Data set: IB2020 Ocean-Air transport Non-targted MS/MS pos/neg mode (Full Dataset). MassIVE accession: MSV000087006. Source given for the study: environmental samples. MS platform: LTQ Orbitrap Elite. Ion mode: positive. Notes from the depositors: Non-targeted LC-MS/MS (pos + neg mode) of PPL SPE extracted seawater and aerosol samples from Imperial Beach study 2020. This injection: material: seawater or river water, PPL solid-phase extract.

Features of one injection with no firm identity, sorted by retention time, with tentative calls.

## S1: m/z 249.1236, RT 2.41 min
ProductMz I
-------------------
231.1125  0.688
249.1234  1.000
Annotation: Likely formula C13H16N2O3 ([M+H]+, ion C13H17N2O3+).
Candidates for C13H16N2O3 [M+H]+, with the chance of each: COc1ccc(C(O)c2nccn2C)cc1OC (9%); Cc1nc(C2CC3CCC2O3)nc(C)c1C(=O)O (4%); other (87%)
Peak formulas, by exact mass: 249.1234 precursor; 231.1125 C13H15N2O2+ (H2O lost)

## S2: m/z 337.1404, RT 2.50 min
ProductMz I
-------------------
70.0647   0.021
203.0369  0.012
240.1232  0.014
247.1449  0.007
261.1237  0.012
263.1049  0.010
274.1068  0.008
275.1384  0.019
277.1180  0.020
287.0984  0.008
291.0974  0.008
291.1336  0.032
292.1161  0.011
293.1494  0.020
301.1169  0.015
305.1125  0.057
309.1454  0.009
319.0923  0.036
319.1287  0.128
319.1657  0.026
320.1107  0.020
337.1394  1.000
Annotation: Ion formula probably C16H21N2O6+.
Peak formulas, by exact mass: 337.1394 precursor; 320.1107 C16H18NO6+ (NH3 lost); 319.1287 C16H19N2O5+ (H2O lost); 305.1125 C15H17N2O5+ (CH4O lost); 301.1169 C16H17N2O4+ (2 H2O lost); 293.1494 C15H21N2O4+ (CO2 lost); 292.1161 C15H18NO5+ (CH3NO lost); 291.1336 C15H19N2O4+ (CH2O2 lost); 291.0974 C14H15N2O5+ (C2H6O lost); 277.1180 C14H17N2O4+ (C2H4O2 lost); 275.1384 C15H19N2O3+ (CH2O3 lost); 274.1068 C15H16NO4+ (CH5NO2 lost); 70.0647 C4H8N+

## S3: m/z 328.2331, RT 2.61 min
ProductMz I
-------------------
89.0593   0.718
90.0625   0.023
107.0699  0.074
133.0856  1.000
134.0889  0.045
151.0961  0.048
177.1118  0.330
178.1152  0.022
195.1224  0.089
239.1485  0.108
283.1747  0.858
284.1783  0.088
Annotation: [M+NH4]+ of C14H30O7; best candidate, uncertain: CCOCCOCCOCCOCCOCCOCCO. Class: Organooxygen compounds.
Candidates for C14H30O7 [M+NH4]+, with the chance of each: CCOCCOCCOCCOCCOCCOCCO (62%); other (38%)
Peak formulas, by exact mass: 283.1747 C12H27O7+ (C2H7N lost); 239.1485 C10H23O6+ (C4H11NO lost); 195.1224 C8H19O5+; 177.1118 C8H17O4+; 151.0961 C6H15O4+; 133.0856 C6H13O3+; 107.0699 C4H11O3+; 89.0593 C4H9O2+
